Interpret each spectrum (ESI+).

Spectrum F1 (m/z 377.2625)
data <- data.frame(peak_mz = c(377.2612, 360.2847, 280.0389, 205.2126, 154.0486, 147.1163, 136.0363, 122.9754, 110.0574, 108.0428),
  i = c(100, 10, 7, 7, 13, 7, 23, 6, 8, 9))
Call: Low-mass fragments fit 147.1163 C11H15+. Formula: undetermined. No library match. tR 10.8 min.

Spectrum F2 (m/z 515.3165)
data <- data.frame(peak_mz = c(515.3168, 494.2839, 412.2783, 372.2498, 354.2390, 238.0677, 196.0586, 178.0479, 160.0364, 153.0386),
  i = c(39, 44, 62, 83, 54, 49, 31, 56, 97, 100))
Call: Formula: undetermined. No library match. tR 10.7 min.

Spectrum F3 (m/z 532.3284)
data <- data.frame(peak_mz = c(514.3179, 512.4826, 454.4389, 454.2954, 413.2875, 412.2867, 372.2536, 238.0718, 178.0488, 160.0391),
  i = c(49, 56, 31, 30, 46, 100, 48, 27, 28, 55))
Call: Losses from the precursor: H2O to 514.3179. Formula: undetermined. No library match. tR 11.4 min.

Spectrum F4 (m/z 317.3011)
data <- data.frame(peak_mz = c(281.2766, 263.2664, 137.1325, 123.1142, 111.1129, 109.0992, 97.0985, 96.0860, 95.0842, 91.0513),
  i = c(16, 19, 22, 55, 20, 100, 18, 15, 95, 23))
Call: Formula: undetermined. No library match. tR 11.0 min.

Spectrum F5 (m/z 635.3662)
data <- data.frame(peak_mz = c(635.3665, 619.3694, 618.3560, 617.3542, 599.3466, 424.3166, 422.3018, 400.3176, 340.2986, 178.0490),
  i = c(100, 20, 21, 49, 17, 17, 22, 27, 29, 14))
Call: Best ion formula, uncertain: C37H51N2O7+. tR 11.1 min.
Assigned peaks: 635.3665: C37H51N2O7+ (precursor) | 617.3542: C37H49N2O6+ loss of H2O | 599.3466: C37H47N2O5+ loss of 2 H2O | 422.3018: C28H40NO2+ | 400.3176: C26H42NO2+ | 340.2986: C24H38N+ | 178.0490: C9H8NO3+

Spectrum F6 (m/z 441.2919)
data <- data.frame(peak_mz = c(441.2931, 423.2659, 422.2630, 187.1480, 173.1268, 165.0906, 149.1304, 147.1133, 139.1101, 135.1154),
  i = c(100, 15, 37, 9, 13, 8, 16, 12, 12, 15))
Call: Formula: undetermined. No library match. tR 10.7 min.

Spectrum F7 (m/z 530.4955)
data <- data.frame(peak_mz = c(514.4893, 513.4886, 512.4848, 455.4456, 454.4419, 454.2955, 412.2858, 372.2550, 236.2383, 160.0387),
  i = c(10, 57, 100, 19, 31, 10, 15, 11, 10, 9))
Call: Best ion formula, uncertain: C32H68NO2S+. tR 11.3 min.
Assigned peaks: 512.4848: C32H66NOS+ loss of H2O | 454.4419: C29H60NS+ loss of C3H8O2

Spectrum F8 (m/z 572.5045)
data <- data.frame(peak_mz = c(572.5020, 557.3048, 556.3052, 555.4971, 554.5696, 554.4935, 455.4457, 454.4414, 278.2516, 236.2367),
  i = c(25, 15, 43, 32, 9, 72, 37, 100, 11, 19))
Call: Losses from the precursor: H2O to 554.4935. Formula: undetermined. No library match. tR 11.2 min.

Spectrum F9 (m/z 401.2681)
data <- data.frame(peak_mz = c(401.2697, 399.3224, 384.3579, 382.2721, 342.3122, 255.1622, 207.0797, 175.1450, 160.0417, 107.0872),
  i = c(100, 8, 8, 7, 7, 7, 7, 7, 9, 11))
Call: Best ion formula, uncertain: C25H37O4+. tR 11.4 min.

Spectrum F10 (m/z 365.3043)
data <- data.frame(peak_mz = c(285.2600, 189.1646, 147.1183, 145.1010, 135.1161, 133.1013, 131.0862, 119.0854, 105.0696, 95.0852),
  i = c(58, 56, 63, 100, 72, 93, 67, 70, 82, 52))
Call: Composition C23H41O3+; not identified further. This scan alone may not settle the call. tR 11.3 min.

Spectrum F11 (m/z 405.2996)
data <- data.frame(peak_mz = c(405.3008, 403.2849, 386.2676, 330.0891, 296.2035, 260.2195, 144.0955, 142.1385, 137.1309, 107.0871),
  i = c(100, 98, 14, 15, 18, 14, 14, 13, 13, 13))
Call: Formula: undetermined. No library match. tR 11.4 min.

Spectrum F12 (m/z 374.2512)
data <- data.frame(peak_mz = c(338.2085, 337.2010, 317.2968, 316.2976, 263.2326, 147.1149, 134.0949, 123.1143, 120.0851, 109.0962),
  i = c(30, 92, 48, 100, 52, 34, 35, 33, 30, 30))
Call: Formula: undetermined. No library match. tR 11.0 min.

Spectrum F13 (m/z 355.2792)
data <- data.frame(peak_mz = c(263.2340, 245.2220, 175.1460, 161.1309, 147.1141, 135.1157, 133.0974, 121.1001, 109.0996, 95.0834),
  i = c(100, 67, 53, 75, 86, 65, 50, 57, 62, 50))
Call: Low-mass fragments fit 135.1157 C10H15+, 121.1001 C9H13+. Formula: undetermined. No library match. tR 11.0 min.

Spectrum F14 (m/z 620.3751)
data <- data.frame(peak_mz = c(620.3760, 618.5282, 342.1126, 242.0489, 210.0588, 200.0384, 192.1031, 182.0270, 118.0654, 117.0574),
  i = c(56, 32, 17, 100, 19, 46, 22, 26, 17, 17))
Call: Low-mass fragments fit 118.0654 C8H8N+. Formula: undetermined. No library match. tR 11.5 min.

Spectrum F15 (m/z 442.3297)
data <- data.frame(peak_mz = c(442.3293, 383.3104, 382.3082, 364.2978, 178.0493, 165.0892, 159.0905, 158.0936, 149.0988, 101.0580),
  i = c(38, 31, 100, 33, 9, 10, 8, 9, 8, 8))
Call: Losses from the precursor: C2H4O2 to 382.3082. Low-mass fragments fit 159.0905 C10H11N2+. Formula: undetermined. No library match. tR 11.1 min.

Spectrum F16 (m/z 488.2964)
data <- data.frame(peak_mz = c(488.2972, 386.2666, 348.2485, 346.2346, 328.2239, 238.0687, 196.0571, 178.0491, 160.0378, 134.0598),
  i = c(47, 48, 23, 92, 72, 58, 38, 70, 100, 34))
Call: Best ion formula, uncertain: C28H42NO6+. tR 11.1 min.
Assigned peaks: 488.2972: C28H42NO6+ (precursor) | 386.2666: C24H36NO3+ | 346.2346: C21H32NO3+ | 328.2239: C21H30NO2+ | 238.0687: C11H12NO5+ | 178.0491: C9H8NO3+ | 160.0378: C9H6NO2+ | 134.0598: C8H8NO+

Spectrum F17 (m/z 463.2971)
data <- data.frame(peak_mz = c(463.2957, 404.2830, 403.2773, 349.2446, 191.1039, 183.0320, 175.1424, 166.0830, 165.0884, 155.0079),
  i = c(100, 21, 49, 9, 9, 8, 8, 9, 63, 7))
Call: Losses from the precursor: C2H4O2 to 403.2773. Formula: undetermined. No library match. tR 10.9 min.

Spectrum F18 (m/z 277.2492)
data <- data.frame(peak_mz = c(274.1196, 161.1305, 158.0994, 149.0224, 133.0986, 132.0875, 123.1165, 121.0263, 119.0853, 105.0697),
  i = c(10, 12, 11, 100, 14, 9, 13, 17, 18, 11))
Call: Formula: undetermined. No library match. tR 10.8 min.

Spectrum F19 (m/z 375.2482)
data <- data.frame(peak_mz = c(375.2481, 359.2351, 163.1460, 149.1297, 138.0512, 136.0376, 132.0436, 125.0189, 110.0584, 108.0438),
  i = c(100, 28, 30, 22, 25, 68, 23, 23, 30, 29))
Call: Formula: undetermined. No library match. tR 11.1 min.

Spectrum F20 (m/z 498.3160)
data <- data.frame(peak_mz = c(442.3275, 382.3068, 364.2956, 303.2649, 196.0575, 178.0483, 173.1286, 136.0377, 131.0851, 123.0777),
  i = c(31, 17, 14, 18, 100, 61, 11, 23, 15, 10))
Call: Low-mass fragments fit 131.0851 C10H11+. Formula: undetermined. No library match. tR 11.1 min.

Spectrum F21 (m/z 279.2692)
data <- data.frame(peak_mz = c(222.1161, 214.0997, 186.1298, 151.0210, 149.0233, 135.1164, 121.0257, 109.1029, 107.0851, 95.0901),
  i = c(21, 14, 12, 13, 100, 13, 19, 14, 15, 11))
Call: Low-mass fragments fit 135.1164 C10H15+, 107.0851 C8H11+. Formula: undetermined. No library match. tR 11.5 min.

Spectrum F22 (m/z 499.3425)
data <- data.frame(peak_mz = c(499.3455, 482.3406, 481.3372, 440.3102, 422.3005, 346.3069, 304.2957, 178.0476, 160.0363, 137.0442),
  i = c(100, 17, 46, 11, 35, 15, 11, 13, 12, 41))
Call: Formula: undetermined. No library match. tR 10.7 min.

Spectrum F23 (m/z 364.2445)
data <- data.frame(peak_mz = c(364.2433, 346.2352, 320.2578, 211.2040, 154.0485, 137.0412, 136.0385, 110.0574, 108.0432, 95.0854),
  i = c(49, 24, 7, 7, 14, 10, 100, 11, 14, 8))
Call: Likely 2-hydroxy-5-(tetradecanoylamino)benzoic acid, CCCCCCCCCCCCCC(=O)Nc1ccc(O)c(C(=O)O)c1 or a close isomer (C21H33NO4, [M+H]+). tR 11.1 min.
Ranked candidates for C21H33NO4 [M+H]+: 2-hydroxy-5-(tetradecanoylamino)benzoic acid, CCCCCCCCCCCCCC(=O)Nc1ccc(O)c(C(=O)O)c1, p=0.72 | something else, p=0.28
Assigned peaks: 364.2433: C21H34NO4+ (precursor) | 346.2352: C21H32NO3+ loss of H2O | 320.2578: C20H34NO2+ loss of CO2 | 211.2040: C14H27O+ | 154.0485: C7H8NO3+ | 136.0385: C7H6NO2+ | 108.0432: C6H6NO+ | 95.0854: C7H11+

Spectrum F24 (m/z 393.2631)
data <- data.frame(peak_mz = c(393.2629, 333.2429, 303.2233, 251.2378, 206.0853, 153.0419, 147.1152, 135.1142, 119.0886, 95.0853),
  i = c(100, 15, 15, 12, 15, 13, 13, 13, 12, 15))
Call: Best ion formula, uncertain: C23H37O5+. tR 11.2 min.

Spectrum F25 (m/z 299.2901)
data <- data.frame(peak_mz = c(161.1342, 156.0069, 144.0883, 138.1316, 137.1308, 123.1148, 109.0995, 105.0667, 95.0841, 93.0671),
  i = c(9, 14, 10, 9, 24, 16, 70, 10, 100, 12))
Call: Formula: undetermined. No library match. tR 11.0 min.

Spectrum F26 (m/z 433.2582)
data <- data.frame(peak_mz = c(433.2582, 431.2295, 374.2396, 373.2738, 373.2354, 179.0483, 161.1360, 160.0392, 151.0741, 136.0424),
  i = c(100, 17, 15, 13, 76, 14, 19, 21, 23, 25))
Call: Best ion formula, uncertain: C25H37O6+. tR 11.3 min.

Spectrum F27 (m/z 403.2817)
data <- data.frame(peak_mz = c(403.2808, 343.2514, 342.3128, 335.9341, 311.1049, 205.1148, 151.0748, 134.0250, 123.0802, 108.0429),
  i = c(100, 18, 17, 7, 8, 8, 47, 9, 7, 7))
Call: Best ion formula, uncertain: C25H39O4+. This scan alone may not settle the call. tR 11.1 min.

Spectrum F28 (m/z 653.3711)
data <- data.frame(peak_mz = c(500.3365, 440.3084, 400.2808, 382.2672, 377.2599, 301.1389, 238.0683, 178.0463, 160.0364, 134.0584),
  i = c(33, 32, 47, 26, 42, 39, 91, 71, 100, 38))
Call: Formula: undetermined. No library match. tR 10.9 min.

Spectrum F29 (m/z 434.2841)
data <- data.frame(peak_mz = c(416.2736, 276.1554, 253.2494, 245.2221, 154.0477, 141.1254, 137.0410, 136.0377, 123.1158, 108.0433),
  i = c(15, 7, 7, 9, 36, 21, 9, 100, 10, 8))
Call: Losses from the precursor: H2O to 416.2736. Low-mass fragments fit 123.1158 C9H15+. Formula: undetermined. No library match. tR 10.6 min.

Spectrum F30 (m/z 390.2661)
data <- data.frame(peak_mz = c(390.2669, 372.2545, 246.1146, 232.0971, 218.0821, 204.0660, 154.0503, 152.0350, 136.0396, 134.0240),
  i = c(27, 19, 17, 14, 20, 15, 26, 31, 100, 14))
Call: Ion C23H36NO4+, likely [M+H]+ of C23H35NO4; structure open. tR 11.4 min.
Assigned peaks: 232.0971: C13H14NO3+ | 136.0396: C7H6NO2+ | 134.0240: C7H4NO2+

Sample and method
Organisms in the study include: Homo sapiens, Rattus norvegicus
Instrument: maXis
Preparation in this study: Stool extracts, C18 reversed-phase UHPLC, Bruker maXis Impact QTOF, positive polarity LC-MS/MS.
Material: stool
Method: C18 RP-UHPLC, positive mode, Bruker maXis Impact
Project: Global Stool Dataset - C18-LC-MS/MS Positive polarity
